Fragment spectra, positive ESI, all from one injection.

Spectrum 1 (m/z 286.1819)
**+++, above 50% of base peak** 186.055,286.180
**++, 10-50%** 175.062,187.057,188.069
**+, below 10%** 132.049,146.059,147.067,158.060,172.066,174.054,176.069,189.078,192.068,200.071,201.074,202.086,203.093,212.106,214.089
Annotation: Likely calcium adduct ion: CaC15H29NNa+. Confidence 0.79. RT = 5.0 min

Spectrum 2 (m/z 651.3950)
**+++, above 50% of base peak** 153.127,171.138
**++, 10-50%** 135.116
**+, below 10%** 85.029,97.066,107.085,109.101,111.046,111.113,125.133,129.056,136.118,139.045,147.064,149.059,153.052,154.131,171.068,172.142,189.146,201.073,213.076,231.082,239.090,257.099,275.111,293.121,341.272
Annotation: [M+H]+ of C32H58O13; a weak lead is Rha-Rha-C10-C10, CCCCCCCC(CC(=O)O)OC(=O)CC(CCCCCCC)OC1OC(C)C(O)C(O)C1OC1OC(C)C(O)C(O)C1O or something close to it. Likely class: Fatty Acyls. Confidence 0.62. RT = 5.0 min.
Possible structures for C32H58O13 [M+H]+ (probability): Rha-Rha-C10-C10, CCCCCCCC(CC(=O)O)OC(=O)CC(CCCCCCC)OC1OC(C)C(O)C(O)C1OC1OC(C)C(O)C(O)C1O: 62%; CCCCCCCC(CC(=O)O)OC(=O)CC(CCCCCCC)OC1OC(C)C(O)C(OC2OC(C)C(O)C(O)C2O)C1O: 12%; not listed: 26%
Annotated peaks: 135.116: C10H15+; 147.064: C6H11O4+; 153.127: C10H17O+; 171.138: C10H19O2+; 239.090: C12H15O5+; 257.099: C19H13O+; 293.121: C12H21O8+

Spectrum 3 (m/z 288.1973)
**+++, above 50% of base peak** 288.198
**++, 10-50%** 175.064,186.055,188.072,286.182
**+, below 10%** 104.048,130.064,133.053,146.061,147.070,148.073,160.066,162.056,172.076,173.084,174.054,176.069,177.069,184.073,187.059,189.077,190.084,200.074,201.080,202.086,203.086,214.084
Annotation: Likely calcium adduct ion: CaC17H30N+. Confidence 0.56. RT = 4.9 min

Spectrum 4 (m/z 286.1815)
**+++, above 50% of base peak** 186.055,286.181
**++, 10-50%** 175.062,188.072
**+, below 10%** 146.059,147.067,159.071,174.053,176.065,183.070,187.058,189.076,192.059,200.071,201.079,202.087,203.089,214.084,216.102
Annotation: Likely calcium adduct ion: CaC15H29NNa+. Confidence 0.79. RT = 4.9 min

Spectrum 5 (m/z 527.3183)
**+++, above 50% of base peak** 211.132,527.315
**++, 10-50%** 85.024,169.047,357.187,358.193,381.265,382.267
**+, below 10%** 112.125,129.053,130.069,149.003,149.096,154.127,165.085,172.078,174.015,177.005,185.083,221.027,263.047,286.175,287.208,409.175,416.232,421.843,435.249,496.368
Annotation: [M+Na]+ of C26H48O9; a weak lead is Rha-C10-C10, CCCCCCCC(CC(=O)O)OC(=O)CC(CCCCCCC)OC1OC(C)C(O)C(O)C1O or something close to it. Confidence 0.60. RT = 5.0 min.
Possible structures for C26H48O9 [M+Na]+ (probability): Rha-C10-C10, CCCCCCCC(CC(=O)O)OC(=O)CC(CCCCCCC)OC1OC(C)C(O)C(O)C1O: 60%; CCCCCCCCC(OC(=O)CC(CCCCCCC)OC1OC(C)C(O)C(O)C1O)C(=O)O: 5%; not listed: 35%
Annotated peaks: 85.024: C2H6NaO2+; 149.096: C10H13O+; 169.047: C6H10NaO4+; 177.005: C5H5O7+; 527.315: C26H48NaO9+ (precursor)

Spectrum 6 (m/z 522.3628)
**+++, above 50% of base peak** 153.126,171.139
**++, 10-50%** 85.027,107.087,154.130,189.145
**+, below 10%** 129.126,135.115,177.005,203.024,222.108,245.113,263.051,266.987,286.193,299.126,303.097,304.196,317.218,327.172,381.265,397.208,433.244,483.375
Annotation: [M+NH4]+ of C26H48O9; a weak lead is Rha-C10-C10, CCCCCCCC(CC(=O)O)OC(=O)CC(CCCCCCC)OC1OC(C)C(O)C(O)C1O or something close to it. Confidence 0.51. RT = 5.1 min.
Possible structures for C26H48O9 [M+NH4]+ (probability): Rha-C10-C10, CCCCCCCC(CC(=O)O)OC(=O)CC(CCCCCCC)OC1OC(C)C(O)C(O)C1O: 36%; CCCCCCCCCCCC(CC(=O)O)OC(=O)CC(CCC)OC1OC(C)C(O)C(O)C1O: 24%; not listed: 40%
Annotated peaks: 85.027: C4H5O2+; 107.087: C8H11+; 129.126: C8H17O+; 135.115: C10H15+; 153.126: C10H17O+; 171.139: C10H19O2+; 177.005: C5H5O7+

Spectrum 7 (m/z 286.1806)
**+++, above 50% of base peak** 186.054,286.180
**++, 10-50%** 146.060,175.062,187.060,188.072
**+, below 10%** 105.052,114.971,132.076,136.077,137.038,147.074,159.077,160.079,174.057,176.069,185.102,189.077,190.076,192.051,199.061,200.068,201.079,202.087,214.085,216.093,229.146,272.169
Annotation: Likely calcium adduct ion: CaC15H29NNa+. Confidence 0.79. RT = 5.1 min

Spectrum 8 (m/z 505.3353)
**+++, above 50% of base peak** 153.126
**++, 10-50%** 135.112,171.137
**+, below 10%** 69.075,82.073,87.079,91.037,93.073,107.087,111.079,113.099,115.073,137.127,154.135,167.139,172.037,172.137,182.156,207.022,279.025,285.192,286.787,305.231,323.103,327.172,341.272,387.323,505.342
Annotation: Likely Rha-C10-C10, CCCCCCCC(CC(=O)O)OC(=O)CC(CCCCCCC)OC1OC(C)C(O)C(O)C1O or a close isomer (C26H48O9, [M+H]+). Likely class: Fatty Acyls. Confidence 0.75. RT = 5.0 min.
Possible structures for C26H48O9 [M+H]+ (probability): Rha-C10-C10, CCCCCCCC(CC(=O)O)OC(=O)CC(CCCCCCC)OC1OC(C)C(O)C(O)C1O: 75%; not listed: 25%
Annotated peaks: 87.079: C5H11O+; 107.087: C8H11+; 111.079: C7H11O+; 153.126: C10H17O+; 171.137: C10H19O2+; 305.231: C16H33O5+; 505.342: C26H49O9+ (precursor)

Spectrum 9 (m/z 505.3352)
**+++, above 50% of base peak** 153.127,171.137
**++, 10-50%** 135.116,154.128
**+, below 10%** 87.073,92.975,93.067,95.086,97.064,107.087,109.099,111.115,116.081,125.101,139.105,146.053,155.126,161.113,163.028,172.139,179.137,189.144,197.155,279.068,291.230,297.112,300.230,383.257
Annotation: Likely Rha-C10-C10, CCCCCCCC(CC(=O)O)OC(=O)CC(CCCCCCC)OC1OC(C)C(O)C(O)C1O or a close isomer (C26H48O9, [M+H]+). Likely class: Fatty Acyls. Confidence 0.77. RT = 5.1 min.
Possible structures for C26H48O9 [M+H]+ (probability): Rha-C10-C10, CCCCCCCC(CC(=O)O)OC(=O)CC(CCCCCCC)OC1OC(C)C(O)C(O)C1O: 77%; not listed: 23%
Annotated peaks: 135.116: C10H15+; 153.127: C10H17O+; 171.137: C10H19O2+

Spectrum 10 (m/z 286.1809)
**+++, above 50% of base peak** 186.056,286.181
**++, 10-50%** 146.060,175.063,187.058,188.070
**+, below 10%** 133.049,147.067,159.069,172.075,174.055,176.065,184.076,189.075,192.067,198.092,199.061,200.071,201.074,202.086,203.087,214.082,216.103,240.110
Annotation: Likely calcium adduct ion: CaC15H29NNa+. Confidence 0.79. RT = 4.9 min

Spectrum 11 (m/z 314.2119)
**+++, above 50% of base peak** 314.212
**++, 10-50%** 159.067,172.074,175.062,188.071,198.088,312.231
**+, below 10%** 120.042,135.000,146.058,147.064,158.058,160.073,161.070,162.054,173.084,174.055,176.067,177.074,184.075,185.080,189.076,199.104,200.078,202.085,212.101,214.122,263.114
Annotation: Ion C20H28NO2+, likely [M+H]+ of C20H27NO2; structure open. Likely class: Quinolines and derivatives. Confidence 0.95. RT = 5.0 min.
Possible structures for C20H27NO2 [M+H]+ (probability): 1-hydroxy-2-[(Z)-undec-4-enyl]quinolin-4-one, CCCCCCC=CCCCc1cc(=O)c2ccccc2n1O: 30%; not listed: 70%
Annotated peaks: 158.058: C10H8NO+; 162.054: C9H8NO2+; 172.074: C11H10NO+; 174.055: C10H8NO2+; 184.075: C12H10NO+; 188.071: C11H10NO2+; 202.085: C12H12NO2+; 214.122: C14H16NO+; 314.212: C20H28NO2+ (precursor)

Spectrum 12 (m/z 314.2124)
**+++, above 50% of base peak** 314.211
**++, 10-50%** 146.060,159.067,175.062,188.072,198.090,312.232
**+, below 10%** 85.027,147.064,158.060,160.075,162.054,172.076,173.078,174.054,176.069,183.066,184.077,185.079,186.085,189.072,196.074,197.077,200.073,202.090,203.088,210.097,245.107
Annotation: Best ion formula, uncertain: C20H28NO2+. Confidence 0.74. RT = 5.0 min.
Possible structures for C20H27NO2 [M+H]+ (probability): 1-hydroxy-2-[(Z)-undec-4-enyl]quinolin-4-one, CCCCCCC=CCCCc1cc(=O)c2ccccc2n1O: 7%; 1-methoxy-3-methyl-2-[(E)-non-2-enyl]quinolin-4-one, CCCCCCC=CCc1c(C)c(=O)c2ccccc2n1OC: 5%; not listed: 88%
Annotated peaks: 85.027: C4H5O2+; 146.060: C9H8NO+; 158.060: C10H8NO+; 160.075: C10H10NO+; 162.054: C9H8NO2+; 172.076: C11H10NO+; 174.054: C10H8NO2+; 184.077: C12H10NO+; 188.072: C11H10NO2+; 198.090: C13H12NO+; 314.211: C20H28NO2+ (precursor)

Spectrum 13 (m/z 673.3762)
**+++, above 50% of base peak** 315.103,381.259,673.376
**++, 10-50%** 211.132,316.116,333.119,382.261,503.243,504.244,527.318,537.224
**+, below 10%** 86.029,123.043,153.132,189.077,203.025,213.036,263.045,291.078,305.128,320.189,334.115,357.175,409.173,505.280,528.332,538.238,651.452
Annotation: [M+Na]+ of C32H58O13; a weak lead is Rha-Rha-C10-C10, CCCCCCCC(CC(=O)O)OC(=O)CC(CCCCCCC)OC1OC(C)C(O)C(O)C1OC1OC(C)C(O)C(O)C1O or something close to it. Likely class: Fatty Acyls. Confidence 0.62. RT = 5.0 min.
Possible structures for C32H58O13 [M+Na]+ (probability): Rha-Rha-C10-C10, CCCCCCCC(CC(=O)O)OC(=O)CC(CCCCCCC)OC1OC(C)C(O)C(O)C1OC1OC(C)C(O)C(O)C1O: 62%; CCCCCCCC(CC(=O)O)OC(=O)CC(CCCCCCC)OC1OC(C)C(O)C(OC2OC(C)C(O)C(O)C2O)C1O: 6%; CCCCCCCC(CC(=O)O)OC(=O)CC(CCCCCCC)OC1(OC2OC(C)C(O)C(O)C2O)COC(C)C(O)C1O: 5%; CCCCCC(C)C(CC(=O)O)OC(=O)CC(OC1OC(C)C(O)C(O)C1OC1OC(C)C(O)C(O)C1O)C(C)CCCCC: 4%; not listed: 23%
Annotated peaks: 189.077: C8H13O5+; 357.175: C14H29O10+; 381.259: C20H38NaO5+; 409.173: C17H29O11+; 505.280: C21H45O13+; 527.318: C26H48NaO9+; 673.376: C32H58NaO13+ (precursor)

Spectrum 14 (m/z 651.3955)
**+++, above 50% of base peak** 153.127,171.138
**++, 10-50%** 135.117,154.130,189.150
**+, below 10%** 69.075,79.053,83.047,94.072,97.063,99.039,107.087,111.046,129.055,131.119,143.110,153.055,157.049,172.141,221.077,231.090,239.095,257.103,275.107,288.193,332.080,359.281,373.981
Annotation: [M+H]+ of C32H58O13; a weak lead is Rha-Rha-C10-C10, CCCCCCCC(CC(=O)O)OC(=O)CC(CCCCCCC)OC1OC(C)C(O)C(O)C1OC1OC(C)C(O)C(O)C1O or something close to it. Likely class: Fatty Acyls. Confidence 0.60. RT = 4.9 min.
Possible structures for C32H58O13 [M+H]+ (probability): Rha-Rha-C10-C10, CCCCCCCC(CC(=O)O)OC(=O)CC(CCCCCCC)OC1OC(C)C(O)C(O)C1OC1OC(C)C(O)C(O)C1O: 60%; CCCCCCCC(CC(=O)O)OC(=O)CC(CCCCCCC)OC1OC(C)C(O)C(OC2OC(C)C(O)C(O)C2O)C1O: 12%; not listed: 28%
Annotated peaks: 97.063: C6H9O+; 107.087: C8H11+; 129.055: C6H9O3+; 135.117: C10H15+; 153.055: C8H9O3+; 153.127: C10H17O+; 157.049: C7H9O4+; 171.138: C10H19O2+; 189.150: C10H21O3+; 275.107: C19H15O2+

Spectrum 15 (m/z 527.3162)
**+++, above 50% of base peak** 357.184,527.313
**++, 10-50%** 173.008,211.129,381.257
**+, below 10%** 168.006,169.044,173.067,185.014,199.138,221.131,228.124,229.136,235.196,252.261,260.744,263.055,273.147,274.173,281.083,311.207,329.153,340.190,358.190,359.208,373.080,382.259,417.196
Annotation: [M+Na]+ of C26H48O9; a weak lead is Rha-C10-C10, CCCCCCCC(CC(=O)O)OC(=O)CC(CCCCCCC)OC1OC(C)C(O)C(O)C1O or something close to it. A better scan would help confirm this. Confidence 0.61. RT = 5.0 min.
Possible structures for C26H48O9 [M+Na]+ (probability): Rha-C10-C10, CCCCCCCC(CC(=O)O)OC(=O)CC(CCCCCCC)OC1OC(C)C(O)C(O)C1O: 61%; CCCCCCCCC(OC(=O)CC(CCCCCCC)OC1OC(C)C(O)C(O)C1O)C(=O)O: 3%; not listed: 36%
Annotated peaks: 173.008: C6H5O6+; 211.129: C10H20NaO3+; 311.207: C14H31O7+; 357.184: C16H30NaO7+; 381.257: C20H38NaO5+; 527.313: C26H48NaO9+ (precursor)

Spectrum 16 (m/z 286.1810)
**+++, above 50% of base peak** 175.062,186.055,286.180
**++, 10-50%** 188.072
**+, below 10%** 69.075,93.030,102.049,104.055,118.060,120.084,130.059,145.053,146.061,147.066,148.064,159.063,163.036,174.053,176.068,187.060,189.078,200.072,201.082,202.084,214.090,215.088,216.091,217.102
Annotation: Likely calcium adduct ion: CaC15H29NNa+. Confidence 0.79. RT = 5.1 min

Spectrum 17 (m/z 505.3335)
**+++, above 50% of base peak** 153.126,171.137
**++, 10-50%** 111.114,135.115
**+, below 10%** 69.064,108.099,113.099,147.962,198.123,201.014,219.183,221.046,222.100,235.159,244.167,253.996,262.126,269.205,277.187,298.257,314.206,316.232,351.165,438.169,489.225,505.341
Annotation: Likely Rha-C10-C10, CCCCCCCC(CC(=O)O)OC(=O)CC(CCCCCCC)OC1OC(C)C(O)C(O)C1O or a close isomer (C26H48O9, [M+H]+). Likely class: Fatty Acyls. Confidence 0.75. RT = 4.9 min.
Possible structures for C26H48O9 [M+H]+ (probability): Rha-C10-C10, CCCCCCCC(CC(=O)O)OC(=O)CC(CCCCCCC)OC1OC(C)C(O)C(O)C1O: 44%; not listed: 56%
Annotated peaks: 153.126: C10H17O+; 171.137: C10H19O2+; 221.046: C11H9O5+; 351.165: C15H27O9+; 505.341: C26H49O9+ (precursor)

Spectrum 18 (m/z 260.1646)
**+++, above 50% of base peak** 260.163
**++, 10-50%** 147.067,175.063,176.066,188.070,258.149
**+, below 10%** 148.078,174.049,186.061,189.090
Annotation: Ion C16H22NO2+, likely [M+H]+ of C16H21NO2; structure open. Confidence 0.75. RT = 5.0 min.
Possible structures for C16H21NO2 [M+H]+ (probability): 2-heptyl-3-hydroxy-4(1H)-Quinolone, CCCCCCCc1nc2ccccc2c(O)c1O: 25%; not listed: 75%
Annotated peaks: 188.070: C11H10NO2+ (C5H12 lost); 189.090: C12H13O2+ (C4H9N lost); 260.163: C16H22NO2+ (precursor)

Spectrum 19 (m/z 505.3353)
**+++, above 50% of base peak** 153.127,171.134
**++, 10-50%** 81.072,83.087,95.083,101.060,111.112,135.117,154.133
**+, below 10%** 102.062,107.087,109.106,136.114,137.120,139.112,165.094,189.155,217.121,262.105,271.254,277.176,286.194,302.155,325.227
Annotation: Likely Rha-C10-C10, CCCCCCCC(CC(=O)O)OC(=O)CC(CCCCCCC)OC1OC(C)C(O)C(O)C1O or a close isomer (C26H48O9, [M+H]+). Likely class: Fatty Acyls. Confidence 0.74. RT = 5.0 min.
Possible structures for C26H48O9 [M+H]+ (probability): Rha-C10-C10, CCCCCCCC(CC(=O)O)OC(=O)CC(CCCCCCC)OC1OC(C)C(O)C(O)C1O: 74%; not listed: 26%
Annotated peaks: 83.087: C6H11+; 101.060: C5H9O2+; 107.087: C8H11+; 135.117: C10H15+; 139.112: C9H15O+; 153.127: C10H17O+; 217.121: C14H17O2+

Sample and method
Species: Pseudomonas aeruginosa
Mass spectrometer: microTOF LC
Sample: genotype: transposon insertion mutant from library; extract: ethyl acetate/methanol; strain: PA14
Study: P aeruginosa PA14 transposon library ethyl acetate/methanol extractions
